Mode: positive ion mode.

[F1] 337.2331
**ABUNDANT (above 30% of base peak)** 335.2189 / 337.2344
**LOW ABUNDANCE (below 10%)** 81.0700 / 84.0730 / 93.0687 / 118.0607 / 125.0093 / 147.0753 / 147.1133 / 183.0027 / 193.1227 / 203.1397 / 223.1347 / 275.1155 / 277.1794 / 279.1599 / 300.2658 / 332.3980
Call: Tentative composition C18H34NaO4+. It comes off at 5.6 min.

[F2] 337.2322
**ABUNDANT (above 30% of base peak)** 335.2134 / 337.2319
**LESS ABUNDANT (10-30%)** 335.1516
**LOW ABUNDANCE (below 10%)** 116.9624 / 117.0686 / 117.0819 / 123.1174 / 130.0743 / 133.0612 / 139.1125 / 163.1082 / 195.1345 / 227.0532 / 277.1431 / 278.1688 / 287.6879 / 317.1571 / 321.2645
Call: Tentative composition C18H34NaO4+. A better scan would help confirm this. It comes off at 5.6 min.

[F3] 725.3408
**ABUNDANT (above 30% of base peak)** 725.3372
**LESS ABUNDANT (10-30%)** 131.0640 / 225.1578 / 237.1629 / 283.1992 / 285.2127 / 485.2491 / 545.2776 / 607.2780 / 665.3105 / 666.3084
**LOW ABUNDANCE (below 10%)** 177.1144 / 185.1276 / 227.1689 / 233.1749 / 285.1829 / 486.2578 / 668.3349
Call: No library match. Formula: undetermined. Neutral losses: C6H12O6 to 545.2776. It comes off at 5.6 min.

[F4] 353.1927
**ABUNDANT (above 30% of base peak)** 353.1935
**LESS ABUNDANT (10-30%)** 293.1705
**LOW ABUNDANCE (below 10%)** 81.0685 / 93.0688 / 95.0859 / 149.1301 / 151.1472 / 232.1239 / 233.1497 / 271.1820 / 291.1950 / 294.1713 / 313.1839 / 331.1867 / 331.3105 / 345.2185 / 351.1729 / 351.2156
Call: Tentative composition C17H30NaO6+. A better scan would help confirm this. It comes off at 5.6 min.

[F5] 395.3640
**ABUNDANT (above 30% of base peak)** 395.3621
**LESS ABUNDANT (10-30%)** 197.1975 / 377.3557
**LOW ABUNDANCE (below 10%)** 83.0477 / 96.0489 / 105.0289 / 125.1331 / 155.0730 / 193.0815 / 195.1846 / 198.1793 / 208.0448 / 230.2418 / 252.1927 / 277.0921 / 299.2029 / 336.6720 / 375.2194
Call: Tentative composition C24H47N2O2+. A better scan would help confirm this. It comes off at 5.6 min.

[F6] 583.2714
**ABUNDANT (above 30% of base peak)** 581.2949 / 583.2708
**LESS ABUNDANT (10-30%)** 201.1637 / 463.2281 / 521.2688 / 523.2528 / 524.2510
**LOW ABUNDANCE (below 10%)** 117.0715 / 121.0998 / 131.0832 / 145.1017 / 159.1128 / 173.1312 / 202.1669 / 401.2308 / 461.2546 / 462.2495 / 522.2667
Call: Tentative composition C27H44NaO12+. A better scan would help confirm this. It comes off at 5.6 min.
Assigned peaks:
583.2708 = precursor
523.2528 = C27H39O10+ loss of H5NaO2
521.2688 = C26H42NaO9+ loss of CH2O3
461.2546 = C19H41O12+ loss of C8H3Na
401.2308 = C24H33O5+ loss of C3H11NaO7
201.1637 = C15H21+
173.1312 = C13H17+
121.0998 = C9H13+

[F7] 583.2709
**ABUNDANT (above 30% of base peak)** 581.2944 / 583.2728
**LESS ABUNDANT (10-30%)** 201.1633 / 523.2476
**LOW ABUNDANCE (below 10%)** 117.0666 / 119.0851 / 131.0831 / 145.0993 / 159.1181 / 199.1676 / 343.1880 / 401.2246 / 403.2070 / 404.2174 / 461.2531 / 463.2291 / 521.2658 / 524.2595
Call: Tentative composition C27H44NaO12+. A better scan would help confirm this. It comes off at 5.6 min.
Assigned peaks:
583.2728 = precursor
524.2595 = C27H40O10+•
523.2476 = C25H40NaO10+ loss of C2H4O2
521.2658 = C26H42NaO9+ loss of CH2O3
403.2070 = C21H32NaO6+ loss of C6H12O6
401.2246 = C22H34NaO5+ loss of C5H10O7
343.1880 = C19H28NaO4+
201.1633 = C15H21+
199.1676 = C12H23O2+
145.0993 = C11H13+
119.0851 = C9H11+

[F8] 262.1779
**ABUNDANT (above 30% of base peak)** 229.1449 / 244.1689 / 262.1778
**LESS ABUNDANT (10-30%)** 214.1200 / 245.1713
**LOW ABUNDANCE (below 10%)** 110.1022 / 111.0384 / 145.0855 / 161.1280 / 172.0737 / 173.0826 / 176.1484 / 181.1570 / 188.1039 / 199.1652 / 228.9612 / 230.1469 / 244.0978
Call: Tentative composition C16H24NO2+. A better scan would help confirm this. It comes off at 5.6 min.
Assigned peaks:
262.1778 = precursor
244.1689 = C16H22NO+ loss of H2O
229.1449 = C15H19NO+•
214.1200 = C14H16NO+ loss of C2H8O
173.0826 = C11H11NO+•

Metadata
Source: Homo sapiens
Instrument: maXis
Study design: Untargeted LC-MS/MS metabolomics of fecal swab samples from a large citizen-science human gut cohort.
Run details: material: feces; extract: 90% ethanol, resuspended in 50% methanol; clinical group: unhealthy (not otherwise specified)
Dataset: AmericanGut3K dataset
Accession: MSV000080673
